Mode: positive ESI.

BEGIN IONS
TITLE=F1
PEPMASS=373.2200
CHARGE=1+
55.0548 411 C4H7+
83.0857 999 C6H11+
97.1013 484 C7H13+
107.0856 285 C8H11+
111.0805 393 C7H11O+
125.0962 592 C8H13O+
175.0968 415 C8H15O4+ (loss of C11H18O3)
189.1121 217 C9H17O4+ (loss of C10H16O3)
355.2631 338
373.2222 303 precursor
END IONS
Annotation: Ion formula probably C19H33O7+. Observed at 2.8 min.

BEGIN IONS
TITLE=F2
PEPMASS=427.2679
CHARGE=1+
81.0701 74 C6H9+
85.0286 113 C4H5O2+
93.0700 66 C7H9+
95.0856 63 C7H11+
99.0441 66 C5H7O2+
107.0855 76 C8H11+
109.1013 54 C8H13+
127.0755 72 C7H11O2+
133.1014 60 C10H13+
427.2667 999 precursor
END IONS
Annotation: Ion formula probably C21H40NaO7+. This ion alone may not settle the call. Observed at 2.8 min.

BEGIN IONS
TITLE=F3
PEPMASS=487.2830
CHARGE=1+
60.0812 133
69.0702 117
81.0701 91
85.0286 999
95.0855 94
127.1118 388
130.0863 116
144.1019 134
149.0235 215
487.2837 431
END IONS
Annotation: By mass alone: 95.0855 C7H11+, 85.0286 C4H5O2+, 81.0701 C6H9+, 69.0702 C5H9+, 60.0812 C3H10N+. Often a marker: 85.0286 (the acylcarnitine marker); isomers are possible. Ranked ion formulas (unconfirmed): C24H43N2O6S+ (score 0.20, explains 96%). Observed at 2.7 min.

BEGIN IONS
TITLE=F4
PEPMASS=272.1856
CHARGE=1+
81.0701 999 C6H9+ (loss of C8H17NO4)
85.0286 978 C4H5O2+ (loss of C10H21NO2)
93.0701 780 C7H9+ (loss of C7H17NO4)
95.0855 971 C7H11+ (loss of C7H15NO4)
107.0856 785 C8H11+ (loss of C6H15NO4)
109.1013 611 C8H13+ (loss of C6H13NO4)
121.1013 734 C9H13+ (loss of C5H13NO4)
135.1168 704 C10H15+ (loss of C4H11NO4)
145.1014 551 C11H13+ (loss of C3H13NO4)
159.1171 774 C12H15+ (loss of C2H11NO4)
END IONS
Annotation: Ion C14H26NO4+, likely [M+NH4]+ of C14H22O4; structure open. Observed at 2.7 min.

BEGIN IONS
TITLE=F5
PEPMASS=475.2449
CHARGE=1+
60.0812 179 C3H10N+
81.0701 134 C6H9+
85.0285 999 C4H5O2+
122.0270 242 C3H8NO2S+
130.0863 156 C6H12NO2+
151.1118 168 C10H15O+
164.0376 124 C5H10NO3S+
169.1224 137 C10H17O2+
253.1434 319 C14H21O4+
475.2468 586 precursor
END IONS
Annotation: Ion C22H39N2O7S+, likely [M+H]+ of C22H38N2O7S; structure open. Observed at 2.6 min.
Possible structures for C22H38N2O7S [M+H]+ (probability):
- CCCCCC=CC(CC(=O)OC(CC(=O)[O-])C[N+](C)(C)C)SCC(NC(C)=O)C(=O)O (in silico), p=0.15
- something else, p=0.85

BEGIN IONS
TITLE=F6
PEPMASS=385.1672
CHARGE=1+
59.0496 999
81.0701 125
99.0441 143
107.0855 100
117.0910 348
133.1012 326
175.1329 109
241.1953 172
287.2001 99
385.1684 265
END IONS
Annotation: Ranked ion formulas (unconfirmed): C19H29O6S+ (score 0.61, explains 100%). If right, neutral C19H28O6S, [M+H]+. Under C19H29O6S+: peaks explained: 287.2001 C19H27O2+, 241.1953 C18H25+, 175.1329 C9H19O3+, 133.1012 C10H13+, 117.0910 C6H13O2+, 107.0855 C8H11+, 99.0441 C5H7O2+, 81.0701 C6H9+, 59.0496 C3H7O+. Observed at 2.7 min.

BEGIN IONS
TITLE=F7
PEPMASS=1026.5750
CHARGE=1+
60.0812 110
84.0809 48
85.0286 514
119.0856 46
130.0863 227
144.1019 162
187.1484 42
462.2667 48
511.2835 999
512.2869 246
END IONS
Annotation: By mass alone: 85.0286 C4H5O2+, 60.0812 C3H10N+. Often a marker: 85.0286 (the acylcarnitine marker); isomers are possible. Observed at 2.8 min.

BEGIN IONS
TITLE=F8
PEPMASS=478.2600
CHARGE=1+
81.0701 373 C6H9+
89.0598 999
107.0855 374 C8H11+
126.0220 433 C2H8NO3S+
133.0860 606
147.1170 436 C11H15+
159.1170 570 C12H15+
161.1326 555 C12H17+
303.1949 739 C19H27O3+ (loss of C7H13NO2S)
337.2524 365 C24H33O+ (loss of C2H7NO4S)
END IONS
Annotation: Ion formula probably C26H40NO5S+. May be an in-source fragment. Observed at 2.6 min.

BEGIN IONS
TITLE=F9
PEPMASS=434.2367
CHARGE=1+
81.0701 184 C6H9+
83.0857 181 C6H11+
95.0856 247 C7H11+
123.0805 344 C8H11O+
125.0961 147 C8H13O+
175.0967 179 C8H15O4+
213.1122 999 C11H17O4+
227.1276 178 C12H19O4+
231.1227 198 C11H19O5+
399.2011 459 C20H31O8+ (loss of H2O + NH3)
END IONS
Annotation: Ion formula probably C20H36NO9+. Observed at 2.8 min.

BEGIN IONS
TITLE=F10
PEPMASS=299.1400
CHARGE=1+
99.0441 104 C5H7O2+
105.0336 178 C7H5O+ (loss of C10H14N2O2)
111.0806 126 C7H11O+ (loss of C10H8N2O2)
117.0546 178 C5H9O3+ (loss of C12H10N2)
149.0598 795 C9H9O2+ (loss of C8H10N2O)
181.0858 115 C10H13O3+ (loss of C7H6N2)
193.0640 208 C14H9O+ (loss of C3H10N2O2)
263.1643 109
271.1437 203 C16H19N2O2+ (loss of CO)
299.1385 999 precursor
END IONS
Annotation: Ion formula probably C17H19N2O3+. This scan alone may not settle the call. Observed at 2.8 min.

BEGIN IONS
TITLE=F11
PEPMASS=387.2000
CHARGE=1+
83.0857 647 C6H11+
85.0285 538 C4H5O2+
99.0441 779 C5H7O2+
111.0804 522 C7H11O+
125.0961 649 C8H13O+
171.1168 598 C13H15+
213.1638 523 C16H21+ (loss of C3H10O8)
217.1227 999
235.1327 536 C14H19O3+ (loss of C5H12O5)
351.2318 575
END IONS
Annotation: Ion formula probably C19H31O8+. Observed at 2.8 min.

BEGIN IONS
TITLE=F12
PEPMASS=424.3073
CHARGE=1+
85.0286 202 C4H5O2+
95.0856 221 C7H11+
100.0757 455 C5H10NO+
253.1588 199
317.2262 322
335.2368 999 C24H31O+ (loss of H11NO4)
336.2400 282
352.2638 401 C24H34NO+ (loss of H8O4)
353.2440 308
370.2745 455 C24H36NO2+ (loss of 3 H2O)
END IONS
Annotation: Ion C24H42NO5+, likely [M+H]+ of C24H41NO5; structure open. Class: Steroids and steroid derivatives. Observed at 2.6 min.
Possible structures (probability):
- CC(CCC(N)=O)C1CCC2C3C(O)C(O)C4CC(O)CCC4(C)C3CC(O)C12C as [M+H]+ (in silico), p=0.06
- 7-Ketodeoxycholic acid, CC(CCC(=O)O)C1CCC2C3C(=O)CC4CC(O)CCC4(C)C3CC(O)C12C as [M+NH4]+, p=0.04
- CC(CCC(=O)O)C1CCC2C3C(CC(O)C12C)C1(C)CCC(O)CC1CC3(N)O as [M+H]+, p=0.03
- something else, p=0.87

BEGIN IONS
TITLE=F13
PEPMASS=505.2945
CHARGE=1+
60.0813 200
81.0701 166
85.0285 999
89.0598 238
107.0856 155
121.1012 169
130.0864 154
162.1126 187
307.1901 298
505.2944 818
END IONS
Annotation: By mass alone: 130.0864 C6H12NO2+, 121.1012 C9H13+, 107.0856 C8H11+, 89.0598 C4H9O2+, 85.0285 C4H5O2+, 81.0701 C6H9+, 60.0813 C3H10N+. Often a marker: 89.0598 (polyethylene glycol unit), 85.0285 (the acylcarnitine marker); isomers are possible. Ranked ion formulas (unconfirmed): C24H45N2O7S+ (score 0.18, explains 100%). Observed at 2.6 min.

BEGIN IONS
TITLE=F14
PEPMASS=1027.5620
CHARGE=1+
85.0286 190 C4H5O2+
126.0220 999 C2H8NO3S+
209.1326 457
315.2108 162
333.2210 694
351.2317 204
462.2671 167 C26H40NO4S+
476.2461 332
480.2774 428
511.2843 217
END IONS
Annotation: Ion formula probably C52H87N2O14S2+. Observed at 2.7 min.

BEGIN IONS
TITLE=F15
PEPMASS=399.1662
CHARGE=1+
60.0812 82 C3H10N+
85.0285 999 C4H5O2+
212.0818 57 C12H10N3O+ (loss of C8H13NO4)
232.1181 103 C10H18NO5+ (loss of C10H5N3)
238.0611 79 C13H8N3O2+ (loss of C7H15NO3)
256.0716 489 C13H10N3O3+ (loss of C7H13NO2)
257.0748 70
340.0930 211 C17H14N3O5+ (loss of C3H9N)
341.0962 45
399.1651 193 precursor
END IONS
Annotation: Ion formula probably C20H23N4O5+. Observed at 2.6 min.

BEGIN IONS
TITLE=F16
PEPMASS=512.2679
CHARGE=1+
85.0285 999 C4H5O2+
93.0699 299 C7H9+
119.0856 267 C9H11+
126.0219 678 C2H8NO3S+
209.1326 686 C16H17+
315.2105 229 C24H27+ (loss of C2H15NO7S)
333.2209 809 C24H29O+ (loss of C2H13NO6S)
334.2245 219
351.2321 275 C24H31O2+ (loss of C2H11NO5S)
476.2468 180 C26H38NO5S+ (loss of 2 H2O)
END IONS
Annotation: Ion C26H42NO7S+, likely [M+H]+ of C26H41NO7S; structure open. Class: Steroids and steroid derivatives. Observed at 2.7 min.

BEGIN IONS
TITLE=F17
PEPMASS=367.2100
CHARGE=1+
59.0496 999 C3H7O+
93.0699 160 C7H9+
99.0441 606 C5H7O2+
109.0648 214 C7H9O+
117.0909 274 C6H13O2+
123.0805 159 C8H11O+
149.0597 310 C9H9O2+
165.0910 187 C10H13O2+
219.0054 215
367.2093 355 precursor
END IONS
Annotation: Ion C20H31O6+, likely [M+H]+ of C20H30O6; structure open. This scan alone may not settle the call. Observed at 2.6 min.

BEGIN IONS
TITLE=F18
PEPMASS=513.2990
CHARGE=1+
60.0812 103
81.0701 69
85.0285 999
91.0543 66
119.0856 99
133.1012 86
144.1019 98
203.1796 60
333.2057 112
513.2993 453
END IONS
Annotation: By mass alone: 133.1012 C10H13+, 119.0856 C9H11+, 91.0543 C7H7+, 85.0285 C4H5O2+, 81.0701 C6H9+, 60.0812 C3H10N+. Often a marker: 85.0285 (the acylcarnitine marker); isomers are possible. Ranked ion formulas (unconfirmed): C26H45N2O6S+ (score 0.40, explains 100%). Observed at 2.8 min.

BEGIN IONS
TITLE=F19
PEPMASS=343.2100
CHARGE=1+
59.0496 999 C3H7O+
71.0494 155 C4H7O+
85.0285 142 C4H5O2+
99.0441 200 C5H7O2+
105.0335 195 C7H5O+
107.0855 155 C8H11+
163.0755 262 C10H11O2+ (loss of C8H20O4)
221.1173 586
239.1276 194 C13H19O4+ (loss of C5H12O2)
309.1689 144 C17H25O5+ (loss of CH6O)
END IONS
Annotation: Ion formula probably C18H31O6+. Observed at 2.6 min.

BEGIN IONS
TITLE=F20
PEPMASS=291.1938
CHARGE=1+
60.0812 240
81.0701 341 C6H9+
85.0286 999 C4H5O2+
93.0700 252 C7H9+ (loss of C11H18O3)
95.0855 270 C7H11+ (loss of C11H16O3)
99.0441 245 C5H7O2+ (loss of C13H20O)
107.0855 208 C8H11+ (loss of C10H16O3)
133.1012 254 C10H13+ (loss of C8H14O3)
135.1169 235 C10H15+ (loss of C8H12O3)
147.1168 364 C11H15+ (loss of C7H12O3)
END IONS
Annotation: Ion C18H27O3+, likely [M+H]+ of C18H26O3; structure open. This scan alone may not settle the call. Observed at 2.7 min.

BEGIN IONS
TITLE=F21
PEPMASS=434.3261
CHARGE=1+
81.0701 349 C6H9+
91.0543 529 C7H7+
95.0855 372 C7H11+
123.0804 539 C8H11O+
213.1120 719 C11H17O4+
231.1226 374
319.2420 416 C24H31+ (loss of C2H13NO4)
337.2523 871 C24H33O+ (loss of C2H11NO3)
380.2950 999 C26H38NO+ (loss of 3 H2O)
399.2007 362
END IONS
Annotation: [M+H-H2O]+ of C26H45NO5; best candidate, uncertain: CC(CCC(=O)OCCN)C1CCC2C3C(O)CC4CC(O)CCC4(C)C3CC(O)C12C. This scan alone may not settle the call. Observed at 2.7 min.
Possible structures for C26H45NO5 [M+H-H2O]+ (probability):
- CC(CCC(=O)OCCN)C1CCC2C3C(O)CC4CC(O)CCC4(C)C3CC(O)C12C, p=0.63
- something else, p=0.37

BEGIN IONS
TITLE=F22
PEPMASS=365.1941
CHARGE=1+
105.0336 160 C7H5O+
117.0698 97 C9H9+
121.0285 239 C7H5O2+
149.0598 324 C9H9O2+
165.0548 189 C9H9O3+
259.1326 999 C16H19O3+ (loss of C4H10O3)
260.1360 169
277.1429 126 C16H21O4+ (loss of C4H8O2)
303.1586 74 C18H23O4+ (loss of C2H6O2)
365.1937 179 precursor
END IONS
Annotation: Ion formula probably C20H29O6+. This scan alone may not settle the call. Observed at 2.8 min.

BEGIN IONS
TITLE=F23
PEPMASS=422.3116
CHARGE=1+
67.0546 304 C5H7+
81.0701 315 C6H9+
93.0699 252 C7H9+
109.1012 304 C8H13+
131.0703 596 C6H11O3+
149.1326 287 C11H17+
173.1175 267 C9H17O3+
177.1274 251 C12H17O+
229.1435 852 C12H21O4+ (loss of C9H23NO3)
269.1745 999
END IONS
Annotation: Composition C21H44NO7+; not identified further. Class: Fatty Acyls. Observed at 2.8 min.

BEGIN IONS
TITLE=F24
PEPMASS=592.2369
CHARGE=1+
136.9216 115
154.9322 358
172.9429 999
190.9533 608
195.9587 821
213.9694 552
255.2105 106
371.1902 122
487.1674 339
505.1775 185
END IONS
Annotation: Unassigned. Observed at 2.8 min.

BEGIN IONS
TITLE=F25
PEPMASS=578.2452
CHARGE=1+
126.0220 999 C2H8NO3S+
159.1170 312 C12H15+
199.1481 138 C15H19+
208.0639 119 C7H14NO4S+
209.1326 299 C16H17+
227.1434 249 C16H19O+
319.2418 319 C24H31+
337.2524 436 C24H33O+
338.2557 117
462.2673 239
END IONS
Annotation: Tentatively 3-Sulfocholyltaurine, CC(CCC(=O)NCCS(=O)(=O)O)C1CCC2C3C(O)CC4CC(OS(=O)(=O)O)CCC4(C)C3CC(O)C12C or a related isomer (C26H45NO10S2, [M+H-H2O]+). Class: Steroids and steroid derivatives. Observed at 2.6 min.
Possible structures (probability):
- 3-Sulfocholyltaurine, CC(CCC(=O)NCCS(=O)(=O)O)C1CCC2C3C(O)CC4CC(OS(=O)(=O)O)CCC4(C)C3CC(O)C12C as [M+H-H2O]+, p=0.20
- CC(CCC(=O)NCCS(=O)(=O)O)C1CCC2C3C(OS(=O)(=O)O)CC4CC(O)CCC4(C)C3CC(O)C12C as [M+H-H2O]+, p=0.07
- CC(CCC(=O)NCCS(=O)(=O)O)C1CCC2C3C(O)C=C4CC(OS(=O)(=O)O)CCC4(C)C3CCC12C as [M+H]+, p=0.06
- something else, p=0.67

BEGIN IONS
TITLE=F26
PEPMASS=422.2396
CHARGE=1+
81.0701 330 C6H9+
125.0961 395 C8H13O+
143.0703 407 C7H11O3+
189.1121 338 C9H17O4+
199.0964 304 C10H15O4+
227.1279 999 C12H19O4+ (loss of C7H17NO5)
229.1434 348 C12H21O4+ (loss of C7H15NO5)
245.1384 338 C12H21O5+ (loss of C7H15NO4)
269.1744 898 C15H25O4+ (loss of C4H11NO5)
387.2014 658 C19H31O8+ (loss of H2O + NH3)
END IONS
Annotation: Ion formula probably C19H36NO9+. Observed at 2.8 min.

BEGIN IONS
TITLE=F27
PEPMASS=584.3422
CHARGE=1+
89.0598 150 C4H9O2+
100.0758 230 C5H10NO+
147.1167 157 C11H15+
159.1169 235 C12H15+
161.1326 263 C12H17+
319.2421 258 C24H31+
337.2522 539
354.2794 610 C24H36NO+
372.2899 999 C24H38NO2+
373.2933 289
END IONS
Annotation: Ion C30H50NO10+, likely [M+H]+ of C30H49NO10; structure open. Observed at 2.6 min.

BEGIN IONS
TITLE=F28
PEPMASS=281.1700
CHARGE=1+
71.0495 316 C4H7O+
81.0701 176 C6H9+
85.0286 410 C4H5O2+ (loss of C7H20N2O4)
127.1118 999 C8H15O+ (loss of C3H10N2O5)
155.1067 555 C9H15O2+ (loss of C2H10N2O4)
159.0806 234
177.0912 489
195.1016 220
245.1537 381
263.1640 230
END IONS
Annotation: Ion formula probably C11H25N2O6+. This ion alone may not settle the call. Observed at 2.8 min.

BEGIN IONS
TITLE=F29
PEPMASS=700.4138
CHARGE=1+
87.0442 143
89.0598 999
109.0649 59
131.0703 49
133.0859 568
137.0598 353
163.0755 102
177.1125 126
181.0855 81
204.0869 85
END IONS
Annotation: By mass alone: 109.0649 C7H9O+, 89.0598 C4H9O2+, 87.0442 C4H7O2+. Often a marker: 89.0598 (polyethylene glycol unit); isomers are possible. Observed at 2.6 min.

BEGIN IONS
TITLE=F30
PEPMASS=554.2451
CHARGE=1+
81.0700 91 C6H9+
93.0699 102 C7H9+
95.0857 114 C7H11+
107.0856 110 C8H11+
109.1013 119 C8H13+
121.1012 101 C9H13+
125.0961 88 C8H13O+
181.0497 106 C9H9O4+
536.2348 105 C23H38NO13+ (loss of H2O)
554.2459 999 precursor
END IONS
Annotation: Ion formula probably C23H40NO14+. This scan alone may not settle the call. Observed at 2.8 min.

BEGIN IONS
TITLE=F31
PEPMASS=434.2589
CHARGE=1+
67.0546 93 C5H7+
81.0701 497 C6H9+
95.0856 658 C7H11+
107.0855 69 C8H11+
122.0271 69 C3H8NO2S+
137.1325 279 C10H17+
141.0910 439 C8H13O2+
159.1018 999 C8H15O3+
160.1052 89
277.2162 75 C18H29O2+ (loss of C3H11NO4S)
END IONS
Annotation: Ion formula probably C21H40NO6S+. Observed at 2.6 min.

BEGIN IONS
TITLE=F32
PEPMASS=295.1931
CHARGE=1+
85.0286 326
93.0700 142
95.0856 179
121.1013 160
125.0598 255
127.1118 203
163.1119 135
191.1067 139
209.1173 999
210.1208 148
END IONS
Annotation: By mass alone: 121.1013 C9H13+, 95.0856 C7H11+, 93.0700 C7H9+, 85.0286 C4H5O2+. Observed at 2.8 min.

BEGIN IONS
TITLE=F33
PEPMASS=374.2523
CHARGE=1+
81.0701 439 C6H9+
85.0286 999 C4H5O2+
95.0856 449 C7H11+
97.0650 423 C6H9O+
99.0441 470 C5H7O2+
125.0962 412 C8H13O+
159.1170 442 C12H15+
209.1162 421
355.2633 521
374.2533 954 precursor
END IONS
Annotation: Ion C19H36NO6+, likely [M+NH4]+ of C19H32O6; structure open. This scan alone may not settle the call. Observed at 2.6 min.

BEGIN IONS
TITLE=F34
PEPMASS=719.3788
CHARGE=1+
84.0445 200 C4H6NO+
126.0549 827 C6H8NO2+
127.0585 41
138.0549 167 C7H8NO2+
144.0656 33
168.0656 67 C8H10NO3+
186.0760 63 C8H12NO4+
204.0867 999 C8H14NO5+
205.0901 74
END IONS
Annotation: Ion formula probably C34H59N2O12S+. Observed at 2.7 min.

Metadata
Organism: Homo sapiens
Mass spectrometer: Q Exactive
Run details: extract: ethanol-water (9:1); time: day 6; method: C18 reverse phase, positive ESI, Q Exactive; material: feces
